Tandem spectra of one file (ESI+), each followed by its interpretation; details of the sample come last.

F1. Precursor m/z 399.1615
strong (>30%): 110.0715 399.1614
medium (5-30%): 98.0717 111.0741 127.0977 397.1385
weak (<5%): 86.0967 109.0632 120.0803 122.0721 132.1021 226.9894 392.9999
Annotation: By mass alone: 132.1021 C6H14NO2+, 86.0967 C5H12N+. Observed at 495 s.

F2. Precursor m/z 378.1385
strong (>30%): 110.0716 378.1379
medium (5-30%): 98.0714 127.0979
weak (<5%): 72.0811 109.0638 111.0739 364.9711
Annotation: By mass alone: 72.0811 C4H10N+. Observed at 479 s.

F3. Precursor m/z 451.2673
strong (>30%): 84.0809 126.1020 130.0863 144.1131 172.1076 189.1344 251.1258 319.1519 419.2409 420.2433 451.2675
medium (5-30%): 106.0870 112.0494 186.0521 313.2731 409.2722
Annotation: Losses from the precursor: CH4O to 419.2409. By mass alone: 172.1076 C7H14N3O2+, 130.0863 C6H12NO2+, 126.1020 C6H12N3+, 112.0494 C4H6N3O+, 84.0809 C5H10N+. Commonly read as 84.0809 (lysine or pipecolate immonium), though other structures fit. Observed at 593 s.

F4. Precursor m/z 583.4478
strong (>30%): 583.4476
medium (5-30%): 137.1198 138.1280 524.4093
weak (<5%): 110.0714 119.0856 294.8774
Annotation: By mass alone: 138.1280 C9H16N+, 119.0856 C9H11+. Observed at 513 s.

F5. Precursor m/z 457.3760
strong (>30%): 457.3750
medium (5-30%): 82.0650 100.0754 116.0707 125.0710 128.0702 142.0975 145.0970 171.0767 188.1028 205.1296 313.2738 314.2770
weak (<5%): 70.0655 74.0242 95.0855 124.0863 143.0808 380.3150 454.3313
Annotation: By mass alone: 145.0970 C6H13N2O2+, 143.0808 C6H11N2O2+, 125.0710 C6H9N2O+, 124.0863 C6H10N3+, 116.0707 C5H10NO2+, 95.0855 C7H11+, 82.0650 C5H8N+, 74.0242 C2H4NO2+, 70.0655 C4H8N+. Ranked ion formulas (unconfirmed): C24H49N4O4+ (92% of fragment height). Observed at 570 s.

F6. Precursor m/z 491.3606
strong (>30%): 104.1072 [C5H14NO+] 184.0734 [C5H15NO4P+]
medium (5-30%): 86.0966 [C5H12N+] 124.9999 [C2H6O4P+] 491.3596 [C25H52N2O5P+ precursor]
weak (<5%): 110.0720 128.0710 166.0630 [C5H13NO3P+] 185.0773 311.2600 476.3146
Annotation: Ion C25H52N2O5P+, likely [M+H]+ of C25H51N2O5P; structure open. Observed at 534 s.

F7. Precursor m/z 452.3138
strong (>30%): 313.2735 [C19H37O3+] 409.2711 [C20H42O6P+] 452.3136 [C22H47NO6P+ precursor]
medium (5-30%): 76.0757 [C3H10NO+] 83.0859 [C6H11+] 97.1013 [C7H13+] 98.9844 [H4O4P+] 142.0262 [C2H9NO4P+] 155.0103 [C3H8O5P+] 173.0207 [C3H10O6P+] 282.2780 [C18H36NO+] 314.2769 319.1503 410.2755 419.2411 434.3029 [C22H45NO5P+] 436.2824 [C21H43NO6P+] 436.3157
Annotation: Tentatively the lipid LPE O-17:1 (C22H46NO6P, [M+H]+). Observed at 586 s.

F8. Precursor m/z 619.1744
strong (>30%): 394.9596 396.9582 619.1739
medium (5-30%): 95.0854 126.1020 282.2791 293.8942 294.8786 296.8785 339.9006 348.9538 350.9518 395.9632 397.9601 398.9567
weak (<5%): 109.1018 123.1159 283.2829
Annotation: By mass alone: 126.1020 C6H12N3+, 123.1159 C9H15+, 109.1018 C8H13+, 95.0854 C7H11+. Observed at 564 s.

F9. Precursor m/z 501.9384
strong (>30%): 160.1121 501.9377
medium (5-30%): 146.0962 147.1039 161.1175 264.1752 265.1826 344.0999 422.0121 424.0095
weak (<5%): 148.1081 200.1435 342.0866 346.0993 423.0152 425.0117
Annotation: By mass alone: 160.1121 C11H14N+, 146.0962 C10H12N+. Observed at 496 s.

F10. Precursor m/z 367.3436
strong (>30%): 367.3429 [C21H43N4O+ precursor]
medium (5-30%): 72.0810 [C4H10N+] 114.1026 [C5H12N3+] 124.0866 [C6H10N3+] 308.2940 [C20H38NO+]
weak (<5%): 309.2982 365.3264
Annotation: Best ion formula, uncertain: C21H43N4O+. Observed at 542 s.

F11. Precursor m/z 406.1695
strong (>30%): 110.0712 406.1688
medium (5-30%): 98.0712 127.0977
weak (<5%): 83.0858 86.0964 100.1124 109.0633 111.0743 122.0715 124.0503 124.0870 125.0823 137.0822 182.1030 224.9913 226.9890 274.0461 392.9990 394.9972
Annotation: Unassigned. Observed at 516 s.

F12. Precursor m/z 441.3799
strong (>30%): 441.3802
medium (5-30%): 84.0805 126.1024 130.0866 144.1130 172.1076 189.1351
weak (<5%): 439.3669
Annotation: Ranked ion formulas (unconfirmed): C24H49N4O3+ (92% of fragment height). The first would be C24H48N4O3 as [M+H]+. If C24H49N4O3+: fragment formulas: 189.1351 C7H17N4O2+, 172.1076 C7H14N3O2+, 144.1130 C6H14N3O+, 130.0866 C6H12NO2+, 126.1024 C6H12N3+, 84.0805 C5H10N+. Observed at 603 s.

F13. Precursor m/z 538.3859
strong (>30%): 184.0733 [C5H15NO4P+]
medium (5-30%): 86.0969 [C5H12N+] 125.0003 [C2H6O4P+] 185.0771 294.2796 [C19H36NO+] 536.3711 538.3881 [C27H57NO7P+ precursor]
Annotation: Probably LPC 19:0, C27H56NO7P, as [M+H]+. Observed at 662 s.

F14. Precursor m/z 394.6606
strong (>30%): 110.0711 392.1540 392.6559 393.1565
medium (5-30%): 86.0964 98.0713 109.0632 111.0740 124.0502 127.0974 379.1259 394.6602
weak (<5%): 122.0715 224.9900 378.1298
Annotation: By mass alone: 127.0974 C5H11N4+, 124.0502 C5H6N3O+, 86.0964 C5H12N+. Observed at 503 s.

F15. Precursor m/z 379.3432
strong (>30%): 110.0709 [C5H8N3+] 124.0865 [C6H10N3+] 379.3423 [C22H43N4O+ precursor]
medium (5-30%): 141.1127 [C6H13N4+]
weak (<5%): 96.0555 [C4H6N3+] 98.0707 [C4H8N3+] 111.0744 125.0897 377.2110 377.3342
Annotation: Ion C22H43N4O+, likely [M+H]+ of C22H42N4O; structure open. Class: Fatty Acyls. This scan alone may not settle the call. Observed at 633 s.
Ranked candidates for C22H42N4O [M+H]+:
- CCCCCCCCCCCCCCCC(=O)NCCCc1cnc(N)[nH]1 (in silico) (18%)
- not listed (82%)

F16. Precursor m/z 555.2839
strong (>30%): 237.2212 [C16H29O+] 311.2582 [C19H35O3+] 329.2685 [C19H37O4+]
medium (5-30%): 81.0697 [C6H9+] 83.0861 [C6H11+] 95.0849 [C7H11+] 97.1005 [C7H13+] 104.1073 107.0861 [C8H11+] 109.1015 [C8H13+] 121.1012 [C9H13+] 123.1172 [C9H15+] 135.1167 [C10H15+] 137.1317 [C10H17+] 149.1326 [C11H17+] 219.2103 [C16H27+] 238.2242 255.2321 [C16H31O2+] 312.2611 330.2723
Annotation: Ion C25H47O11S+, likely [M+H]+ of C25H46O11S; structure open. Class: Glycerolipids. Observed at 535 s.

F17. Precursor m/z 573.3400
strong (>30%): 98.9838 [H4O4P+] 109.0280 [C6H5O2+] 261.0367 [C6H14O9P+] 573.3394 [C26H54O11P+ precursor]
medium (5-30%): 71.0856 [C5H11+] 75.0439 [C3H7O2+] 81.0333 [C5H5O+] 85.1011 [C6H13+] 127.0386 [C6H7O3+] 155.0098 [C3H8O5P+] 163.0596 [C6H11O5+] 262.0413 313.3099 [C20H41O2+] 411.2870 [C20H44O6P+]
weak (<5%): 99.0436 [C5H7O2+] 110.0318 145.0494 [C6H9O4+] 173.0202 [C3H10O6P+] 184.0728 243.0259 [C6H12O8P+] 314.3139
Annotation: Tentatively the lipid LPI O-17:0 (C26H53O11P, [M+H]+). Observed at 648 s.

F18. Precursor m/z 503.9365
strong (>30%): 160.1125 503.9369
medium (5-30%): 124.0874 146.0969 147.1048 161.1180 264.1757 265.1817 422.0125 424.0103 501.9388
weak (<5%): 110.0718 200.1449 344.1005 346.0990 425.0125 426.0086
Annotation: By mass alone: 160.1125 C11H14N+, 146.0969 C10H12N+. Observed at 480 s.

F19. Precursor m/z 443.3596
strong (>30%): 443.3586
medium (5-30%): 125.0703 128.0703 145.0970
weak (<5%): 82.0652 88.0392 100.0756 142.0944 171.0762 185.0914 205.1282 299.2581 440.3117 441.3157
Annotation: Ranked ion formulas (unconfirmed): C23H47N4O4+ (78% of fragment height). The first would be C23H46N4O4 as [M+H]+. If C23H47N4O4+: peaks explained: 299.2581 C18H35O3+, 205.1282 C7H17N4O3+, 185.0914 C8H13N2O3+, 171.0762 C7H11N2O3+, 145.0970 C6H13N2O2+, 128.0703 C6H10NO2+, 125.0703 C6H9N2O+, 100.0756 C5H10NO+, 88.0392 C3H6NO2+, 82.0652 C5H8N+. Observed at 542 s.

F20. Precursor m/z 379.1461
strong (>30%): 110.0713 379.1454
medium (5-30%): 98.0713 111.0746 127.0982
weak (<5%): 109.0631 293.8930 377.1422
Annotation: Ranked ion formulas (unconfirmed): C13H23N4O9+ (75% of fragment height). Observed at 518 s.

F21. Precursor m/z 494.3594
strong (>30%): 104.1063 [C5H14NO+] 239.2360 [C16H31O+] 313.2727 [C19H37O3+] 331.2832 494.3586 [C25H53NO6P+ precursor]
medium (5-30%): 71.0854 [C5H11+] 81.0695 [C6H9+] 85.1010 [C6H13+] 86.0960 [C5H12N+] 95.0850 [C7H11+] 97.1002 [C7H13+] 109.1007 [C8H13+] 123.1161 [C9H15+] 124.9990 [C2H6O4P+] 184.0726 [C5H15NO4P+] 240.2394 257.2463 [C16H33O2+] 314.2766 332.2863
weak (<5%): 83.0853 [C6H11+]
Annotation: Probably LPC O-17:1, C25H52NO6P, as [M+H]+. This scan alone may not settle the call. Observed at 678 s.

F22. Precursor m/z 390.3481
strong (>30%): 124.0866 [C6H10N3+]
medium (5-30%): 95.0604 [C5H7N2+] 96.0557 [C4H6N3+] 112.0866 [C5H10N3+] 141.1130 390.3473 [C24H44N3O+ precursor]
weak (<5%): 110.0709 [C5H8N3+] 125.0893
Annotation: Likely histamine-C19:1, CCCCCCCCC=CCCCCCCCCC(=O)NCCc1ncc[nH]1 or a close isomer (C24H43N3O, [M+H]+). Observed at 673 s.
Ranked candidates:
- histamine-C19:1, CCCCCCCCC=CCCCCCCCCC(=O)NCCc1ncc[nH]1 as [M+H]+ (39%)
- 3-(1H-imidazol-5-yl)-2-(octadecylamino)propanoic acid, CCCCCCCCCCCCCCCCCCNC(Cc1cnc[nH]1)C(=O)O as [M+H-H2O]+ (3%)
- not listed (58%)

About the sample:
Source: Iotrochota (sponge)
Preparation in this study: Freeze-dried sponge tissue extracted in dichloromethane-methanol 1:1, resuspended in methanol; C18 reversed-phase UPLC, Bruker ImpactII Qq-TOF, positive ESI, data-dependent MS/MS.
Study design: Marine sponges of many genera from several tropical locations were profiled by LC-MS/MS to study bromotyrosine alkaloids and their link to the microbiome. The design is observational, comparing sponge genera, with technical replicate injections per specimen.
Extract: dichloromethane-methanol (1:1)
Method: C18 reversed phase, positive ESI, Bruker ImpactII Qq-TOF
Setting: Solomon Islands
Material: frozen sponge tissue
Data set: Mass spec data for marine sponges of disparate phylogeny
Tags: Marine sponge, Natural products
